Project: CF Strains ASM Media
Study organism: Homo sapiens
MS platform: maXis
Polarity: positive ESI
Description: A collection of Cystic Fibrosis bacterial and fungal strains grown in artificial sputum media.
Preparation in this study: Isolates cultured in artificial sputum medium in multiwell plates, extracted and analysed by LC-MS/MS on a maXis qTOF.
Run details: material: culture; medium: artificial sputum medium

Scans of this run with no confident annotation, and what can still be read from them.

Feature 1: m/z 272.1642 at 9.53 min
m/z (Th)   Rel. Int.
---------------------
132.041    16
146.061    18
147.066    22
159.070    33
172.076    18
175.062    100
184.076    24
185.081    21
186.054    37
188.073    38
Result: C17H22NO2+; most likely C17H21NO2 as [M+H]+. No structure assigned.

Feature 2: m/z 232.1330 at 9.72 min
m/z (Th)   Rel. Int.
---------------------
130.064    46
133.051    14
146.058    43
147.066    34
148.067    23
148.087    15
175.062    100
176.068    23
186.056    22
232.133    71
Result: C14H18NO2+; most likely C14H17NO2 as [M+H]+. No structure assigned.

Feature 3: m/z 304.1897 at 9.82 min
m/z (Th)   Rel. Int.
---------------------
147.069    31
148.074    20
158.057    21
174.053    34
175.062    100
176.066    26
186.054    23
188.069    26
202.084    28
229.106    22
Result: Best ion formula, uncertain: C18H26NO3+. Much of the strong signal is not assigned to this ion.

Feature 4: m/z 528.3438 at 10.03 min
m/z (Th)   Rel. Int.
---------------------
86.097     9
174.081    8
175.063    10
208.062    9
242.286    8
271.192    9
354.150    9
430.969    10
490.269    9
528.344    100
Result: Best ion formula, uncertain: C26H52NNaO6P+. Another ion of the same compound would help confirm this.

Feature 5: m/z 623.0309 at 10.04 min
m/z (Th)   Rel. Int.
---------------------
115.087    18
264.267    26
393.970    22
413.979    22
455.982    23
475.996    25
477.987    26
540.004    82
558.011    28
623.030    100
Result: Fragments with one fitting formula: 115.087 C5H11N2O+. No confident formula. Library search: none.

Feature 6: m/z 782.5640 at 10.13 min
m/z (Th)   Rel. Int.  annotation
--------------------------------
99.043     11
101.071    11
105.069    11
146.984    30         C4H4O4P+
184.073    100
577.521    18
723.486    22
724.499    21
779.499    12
782.565    22         precursor
Result: Best ion formula, uncertain: C42H82NNaO8P+.

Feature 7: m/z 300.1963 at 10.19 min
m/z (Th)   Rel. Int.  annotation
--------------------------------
146.060    25         C9H8NO+
159.069    22
172.075    24         C11H10NO+
175.063    100
184.076    23         C12H10NO+
186.052    44
199.060    25
200.071    27         C12H10NO2+
228.102    20         C14H14NO2+ loss of C5H12
300.195    42         precursor
Result: C19H26NO2+; most likely C19H25NO2 as [M+H]+. No structure assigned.
Candidates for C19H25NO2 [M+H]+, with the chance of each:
- 1-hydroxy-3-methyl-2-[(E)-non-2-enyl]quinolin-4-one, CCCCCCC=CCc1c(C)c(=O)c2ccccc2n1O 0.38
- not listed 0.62

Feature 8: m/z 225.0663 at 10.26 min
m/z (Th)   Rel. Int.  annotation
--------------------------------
102.031    29
130.041    16
152.050    40         C11H6N+ loss of C2H3NO2
153.045    22
170.055    15
178.086    14
179.060    100        C12H7N2+ loss of CH2O2
180.065    30
207.054    32         C13H7N2O+ loss of H2O
208.058    14
Result: Tentatively phenazine-1-carboxylic acid, O=C(O)c1cccc2nc3ccccc3nc12 or a related isomer (C13H8N2O2, [M+H]+).
Candidates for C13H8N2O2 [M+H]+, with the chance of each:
- phenazine-1-carboxylic acid, O=C(O)c1cccc2nc3ccccc3nc12 0.44
- not listed 0.56

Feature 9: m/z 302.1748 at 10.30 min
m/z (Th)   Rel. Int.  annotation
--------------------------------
146.059    51         C9H8NO+
147.068    24
174.055    42         C10H8NO2+
175.062    100
176.066    35
186.053    29         C11H8NO2+
188.070    36         C11H10NO2+
199.064    21
200.072    34         C12H10NO2+
202.088    49         C12H12NO2+
Result: C18H24NO3+; most likely C18H23NO3 as [M+H]+. No structure assigned.

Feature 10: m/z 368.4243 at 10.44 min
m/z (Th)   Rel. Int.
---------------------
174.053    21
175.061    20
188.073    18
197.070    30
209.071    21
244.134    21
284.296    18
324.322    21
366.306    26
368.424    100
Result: Best ion formula, uncertain: C25H54N+. A better scan would help confirm this. Much of the strong signal is not assigned to this ion.

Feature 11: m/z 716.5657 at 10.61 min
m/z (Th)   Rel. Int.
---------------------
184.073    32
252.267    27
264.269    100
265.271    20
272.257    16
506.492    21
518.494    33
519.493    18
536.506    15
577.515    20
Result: Candidate ion formulas, none certain: C47H74NO4+ (88% of fragment height). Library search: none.

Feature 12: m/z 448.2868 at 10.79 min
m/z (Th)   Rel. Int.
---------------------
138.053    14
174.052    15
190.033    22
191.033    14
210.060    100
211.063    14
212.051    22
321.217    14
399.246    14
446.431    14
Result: Best ion formula, uncertain: C26H42NO3S+. A better scan would help confirm this.

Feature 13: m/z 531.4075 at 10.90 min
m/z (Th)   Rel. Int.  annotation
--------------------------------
82.997     6          H3O5+
105.000    100        C3H5O2S+
106.004    10
107.001    8
123.012    9          C3H7O3S+
241.221    8
256.131    7
273.191    8
284.261    6
345.210    19         C18H33O4S+
Result: Tentatively CCCCCCCCCCCCOC(=O)CCSCCC(=O)OCCCCCCC(O)CCCCC or a related isomer (C30H58O5S, [M+H]+). Class: Carboxylic acids and derivatives.
Candidates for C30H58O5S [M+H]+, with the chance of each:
- Didodecyl 3,3'-sulphinylbispropionate, CCCCCCCCCCCCOC(=O)CC[S+]([O-])CCC(=O)OCCCCCCCCCCCC 0.29
- CCCCCCCCCCCCOC(=O)CCSCCC(=O)OCCCCCCC(O)CCCCC 0.07
- not listed 0.64

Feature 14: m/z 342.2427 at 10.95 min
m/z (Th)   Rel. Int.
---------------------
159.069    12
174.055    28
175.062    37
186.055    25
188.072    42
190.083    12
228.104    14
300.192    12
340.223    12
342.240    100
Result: Best ion formula, uncertain: C22H32NO2+.

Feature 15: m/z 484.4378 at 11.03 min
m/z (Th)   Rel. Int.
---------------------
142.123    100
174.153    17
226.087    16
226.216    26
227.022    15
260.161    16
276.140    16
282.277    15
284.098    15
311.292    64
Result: Best ion formula, uncertain: C29H58NO4+. A better scan would help confirm this.

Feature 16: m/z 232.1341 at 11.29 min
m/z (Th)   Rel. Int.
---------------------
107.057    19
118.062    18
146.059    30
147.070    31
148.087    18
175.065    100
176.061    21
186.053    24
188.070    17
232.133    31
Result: C14H18NO2+; most likely C14H17NO2 as [M+H]+. No structure assigned. Much of the strong signal is not assigned to this ion.

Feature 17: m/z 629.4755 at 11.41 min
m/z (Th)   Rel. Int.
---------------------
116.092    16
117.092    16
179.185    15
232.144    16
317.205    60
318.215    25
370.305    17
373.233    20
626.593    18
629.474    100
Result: Best ion formula, uncertain: C37H66NaO6+. A better scan would help confirm this. Much of the strong signal is not assigned to this ion.

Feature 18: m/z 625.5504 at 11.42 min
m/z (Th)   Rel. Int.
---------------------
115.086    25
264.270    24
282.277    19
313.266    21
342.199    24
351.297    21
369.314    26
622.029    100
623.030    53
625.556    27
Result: Best ion formula, uncertain: C37H73N2O5+. The call may need more than this one scan. Much of the strong signal is not assigned to this ion.

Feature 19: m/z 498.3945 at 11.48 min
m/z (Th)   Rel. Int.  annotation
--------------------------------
124.059    5
159.069    4
186.092    5          C12H12NO+
244.178    4
260.126    5          C15H18NO3+
260.164    100        C16H22NO2+
261.167    23
262.171    11
288.192    9
477.077    4
Result: Best ion formula, uncertain: C32H52NO3+.

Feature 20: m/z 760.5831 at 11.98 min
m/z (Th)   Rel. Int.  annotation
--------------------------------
87.046     13
146.983    8          C4H4O4P+
153.049    9
184.073    100        C5H15NO4P+
185.073    11
243.170    8
244.158    8
314.202    11
615.023    8
757.000    9
Result: Probably PC 34:1, C42H82NO8P, as [M+H]+.

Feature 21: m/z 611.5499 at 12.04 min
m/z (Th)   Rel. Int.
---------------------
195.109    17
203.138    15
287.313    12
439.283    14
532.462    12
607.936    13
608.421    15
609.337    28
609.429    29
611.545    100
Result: Best ion formula, uncertain: C38H72N2NaO2+. Another ion of the same compound would help confirm this.

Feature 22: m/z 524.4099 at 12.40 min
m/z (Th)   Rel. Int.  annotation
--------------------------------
198.095    9
227.205    8
227.235    10
240.139    8          C16H18NO+
286.181    100        C18H24NO2+
287.184    26
297.072    8
322.338    10
484.373    9
522.597    18
Result: Best ion formula, uncertain: C34H54NO3+.

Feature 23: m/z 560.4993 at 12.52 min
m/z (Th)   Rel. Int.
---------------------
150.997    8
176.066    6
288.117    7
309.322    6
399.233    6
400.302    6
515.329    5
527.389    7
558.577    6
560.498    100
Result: Composition C34H67NNaO3+; not identified further. Another ion of the same compound would help confirm this.

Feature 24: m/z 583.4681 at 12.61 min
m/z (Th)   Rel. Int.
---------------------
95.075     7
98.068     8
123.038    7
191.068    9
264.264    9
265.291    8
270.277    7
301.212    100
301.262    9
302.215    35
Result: Best ion formula, uncertain: C38H63O4+. A better scan would help confirm this. Much of the strong signal is not assigned to this ion.

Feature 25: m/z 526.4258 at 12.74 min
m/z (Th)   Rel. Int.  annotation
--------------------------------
104.091    11
260.169    12
261.165    13         C20H21+
271.184    9
283.266    12
286.183    9
288.197    100        C18H26NO2+
289.203    31
346.272    11         C22H36NO2+
506.522    9
Result: Best ion formula, uncertain: C34H56NO3+.

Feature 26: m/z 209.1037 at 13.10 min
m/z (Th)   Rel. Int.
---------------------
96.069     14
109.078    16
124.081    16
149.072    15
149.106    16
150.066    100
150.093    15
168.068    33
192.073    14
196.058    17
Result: Best ion formula, uncertain: C9H13N4O2+.

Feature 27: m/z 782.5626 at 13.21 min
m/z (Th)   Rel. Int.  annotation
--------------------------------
124.086    45
146.985    30         C4H4O4P+
184.072    100
598.547    25
599.495    41
600.505    26         C33H72NNaO4P+
666.478    19
723.497    20         C39H73NaO8P+ loss of C3H9N
724.479    18
782.573    40         precursor
Result: Best ion formula, uncertain: C42H82NNaO8P+. A better scan would help confirm this.

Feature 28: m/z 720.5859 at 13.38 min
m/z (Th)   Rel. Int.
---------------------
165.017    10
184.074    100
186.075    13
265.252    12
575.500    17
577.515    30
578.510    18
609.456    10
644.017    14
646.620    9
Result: No confident formula. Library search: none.
